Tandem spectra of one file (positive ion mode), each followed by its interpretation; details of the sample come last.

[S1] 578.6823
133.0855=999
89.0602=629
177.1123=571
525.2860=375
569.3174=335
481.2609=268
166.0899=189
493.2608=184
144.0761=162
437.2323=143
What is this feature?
Small ions: 89.0602 C4H9O2+. Retention time: 265 s.

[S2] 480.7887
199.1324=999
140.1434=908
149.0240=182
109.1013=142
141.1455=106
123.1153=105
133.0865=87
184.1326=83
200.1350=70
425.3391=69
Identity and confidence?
Small ions: 140.1434 C9H18N+, 133.0865 C6H13O3+, 109.1013 C8H13+. Retention time: 301 s.

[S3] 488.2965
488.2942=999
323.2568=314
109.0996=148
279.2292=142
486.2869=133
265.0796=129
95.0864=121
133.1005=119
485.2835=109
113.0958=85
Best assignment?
Small ions: 113.0958 C7H13O+. Retention time: 347 s.

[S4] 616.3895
229.1432=999 <C12H21O4+>
540.0045=461
558.0171=207
273.1696=163 <C14H25O5+>
477.9873=152
230.1455=138
215.1285=136 <C11H19O4+>
133.0868=133 <C6H13O3+>
455.9883=133
393.9688=120
What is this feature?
Best ion formula, uncertain: C28H58NO13+. This spectrum alone may not be enough to confirm it. Confidence 0.52. Retention time: 285 s.

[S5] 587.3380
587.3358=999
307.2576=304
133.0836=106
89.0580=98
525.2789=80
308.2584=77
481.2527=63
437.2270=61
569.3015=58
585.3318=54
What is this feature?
No confident match or formula. Retention time: 393 s.

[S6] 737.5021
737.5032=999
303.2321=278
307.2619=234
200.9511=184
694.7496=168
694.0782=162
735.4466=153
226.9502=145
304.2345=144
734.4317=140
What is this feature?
Unknown. Retention time: 436 s.

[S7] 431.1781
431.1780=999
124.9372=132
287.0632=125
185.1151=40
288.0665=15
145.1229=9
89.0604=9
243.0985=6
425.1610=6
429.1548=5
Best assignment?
Small ions: 145.1229 C8H17O2+, 89.0604 C4H9O2+. Retention time: 267 s.

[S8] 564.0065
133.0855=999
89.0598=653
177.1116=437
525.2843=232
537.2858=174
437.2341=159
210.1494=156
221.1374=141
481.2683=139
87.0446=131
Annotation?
Small ions: 89.0598 C4H9O2+, 87.0446 C4H7O2+. Retention time: 264 s.

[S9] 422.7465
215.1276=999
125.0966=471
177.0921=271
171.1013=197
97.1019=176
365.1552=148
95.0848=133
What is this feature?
Small ions: 125.0966 C8H13O+, 97.1019 C7H13+. Retention time: 281 s.

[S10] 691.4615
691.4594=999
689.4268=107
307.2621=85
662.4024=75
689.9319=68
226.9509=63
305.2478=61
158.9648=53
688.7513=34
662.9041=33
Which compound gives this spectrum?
No annotation. Retention time: 457 s.

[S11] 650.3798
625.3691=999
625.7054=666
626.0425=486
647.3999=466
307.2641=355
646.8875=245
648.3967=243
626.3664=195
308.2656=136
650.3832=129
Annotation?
No annotation. Retention time: 446 s.

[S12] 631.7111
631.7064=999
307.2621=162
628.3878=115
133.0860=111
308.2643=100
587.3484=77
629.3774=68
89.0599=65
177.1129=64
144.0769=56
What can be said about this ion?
Small ions: 144.0769 C5H10N3O2+, 133.0860 C6H13O3+, 89.0599 C4H9O2+. Retention time: 396 s.

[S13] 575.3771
575.3779=999 <precursor>
375.1995=13 <C16H32NaO8+>
227.2007=9 <C14H27O2+>
228.2039=8
Identity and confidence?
Ion C28H56NaO10+, likely [M+Na]+ of C28H56O10; structure open. Confidence 0.72. Retention time: 418 s.
Chance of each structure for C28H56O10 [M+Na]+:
- CCCCCCCCCCCC(=O)OCCOCCOCCOCCOCCOCCOCCOCCO: 0.39
- other: 0.61

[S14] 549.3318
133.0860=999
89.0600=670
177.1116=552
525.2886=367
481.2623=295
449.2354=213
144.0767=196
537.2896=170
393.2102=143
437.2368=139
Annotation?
Small ions: 144.0767 C5H10N3O2+, 133.0860 C6H13O3+, 89.0600 C4H9O2+. Retention time: 262 s.

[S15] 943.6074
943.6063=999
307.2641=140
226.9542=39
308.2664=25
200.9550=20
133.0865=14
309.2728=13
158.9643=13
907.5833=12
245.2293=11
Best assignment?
Small ions: 133.0865 C6H13O3+. Retention time: 511 s.

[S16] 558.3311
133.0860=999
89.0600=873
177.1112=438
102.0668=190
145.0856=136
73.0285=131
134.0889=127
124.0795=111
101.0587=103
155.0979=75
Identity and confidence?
Small ions: 133.0860 C6H13O3+, 89.0600 C4H9O2+, 73.0285 C3H5O2+. Retention time: 264 s.

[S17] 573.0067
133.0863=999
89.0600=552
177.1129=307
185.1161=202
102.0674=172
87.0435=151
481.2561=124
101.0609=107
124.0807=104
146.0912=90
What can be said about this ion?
Small ions: 133.0863 C6H13O3+, 89.0600 C4H9O2+. Retention time: 266 s.

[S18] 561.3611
561.3608=999 <precursor>
311.2945=55 <C20H39O2+>
312.2985=13
133.0855=7 <C6H13O3+>
559.5118=6
What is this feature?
Tentatively deferoxamine, CC(=O)N(O)CCCCCNC(=O)CCC(=O)N(O)CCCCCNC(=O)CCC(=O)N(O)CCCCCN (C25H48N6O8, [M+H]+). Confidence 0.60. Retention time: 518 s.
Chance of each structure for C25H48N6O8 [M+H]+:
- deferoxamine, CC(=O)N(O)CCCCCNC(=O)CCC(=O)N(O)CCCCCNC(=O)CCC(=O)N(O)CCCCCN: 0.60
- other: 0.40

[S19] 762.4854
199.1326=999 <C11H19O3+>
133.0845=125
215.1280=83 <C11H19O4+>
351.2028=80 <C16H31O8+>
200.1351=75
89.0597=68 <C4H9O2+>
762.4821=66 <precursor>
331.2112=46 <C17H31O6+>
177.1157=45
140.0687=40
What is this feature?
Best ion formula, uncertain: C35H72NO16+. Confidence 0.57. Retention time: 295 s.

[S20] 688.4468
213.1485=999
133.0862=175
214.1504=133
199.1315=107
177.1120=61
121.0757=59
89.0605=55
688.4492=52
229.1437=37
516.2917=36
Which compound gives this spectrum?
Small ions: 133.0862 C6H13O3+, 121.0757 C7H9N2+. Retention time: 308 s.

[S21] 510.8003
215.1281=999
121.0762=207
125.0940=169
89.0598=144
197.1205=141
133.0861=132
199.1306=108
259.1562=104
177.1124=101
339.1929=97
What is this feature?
Small ions: 133.0861 C6H13O3+, 121.0762 C7H9N2+, 89.0598 C4H9O2+. Retention time: 288 s.

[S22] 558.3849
171.1376=999 <C10H19O2+ from *CCOC(=O)CCCCCCC>
172.1411=141
133.0858=96 <C6H13O3+ from *CCOCCOCCO>
220.9342=94
89.0609=67
177.1116=58 <C8H17O4+ from *CCOCCOCCOCCO>
90.9772=37
What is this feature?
Likely CCCCCCCC(=O)OCCOCCOCCOCCOCCOCCOCCOCCOCCO (C26H52O11, [M+NH4]+). Confidence 0.73. Retention time: 337 s.
Chance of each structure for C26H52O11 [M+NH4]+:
- CCCCCCCC(=O)OCCOCCOCCOCCOCCOCCOCCOCCOCCO: 0.73
- CCCCC(CC)C(=O)OCCOCCOCCOCCOCCOCCOCCOCCOCCO: 0.05
- other: 0.22

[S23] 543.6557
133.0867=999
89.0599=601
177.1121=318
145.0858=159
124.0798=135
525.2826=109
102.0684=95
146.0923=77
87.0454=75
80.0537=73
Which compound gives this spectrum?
Small ions: 146.0923 C5H12N3O2+, 145.0858 C7H13O3+, 133.0867 C6H13O3+, 89.0599 C4H9O2+. Retention time: 263 s.

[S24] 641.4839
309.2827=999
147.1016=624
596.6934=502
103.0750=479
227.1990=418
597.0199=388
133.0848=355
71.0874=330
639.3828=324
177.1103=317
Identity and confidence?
Best ion formula, uncertain: C33H69O11+. Retention time: 464 s.

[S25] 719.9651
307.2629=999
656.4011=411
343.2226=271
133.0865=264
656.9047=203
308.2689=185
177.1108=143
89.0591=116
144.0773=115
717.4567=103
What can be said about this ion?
Small ions: 144.0773 C5H10N3O2+, 133.0865 C6H13O3+. Retention time: 403 s.

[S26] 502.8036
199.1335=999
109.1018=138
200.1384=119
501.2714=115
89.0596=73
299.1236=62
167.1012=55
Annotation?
Small ions: 109.1018 C8H13+, 89.0596 C4H9O2+. Retention time: 303 s.

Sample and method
Source given for the study: Marine Sediment
Acquired on: impact
Material: marine reef sediment
Method: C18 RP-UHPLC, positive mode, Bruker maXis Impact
Extract: 50% methanol
Dataset: SEED Sediment Samples Dec 2018
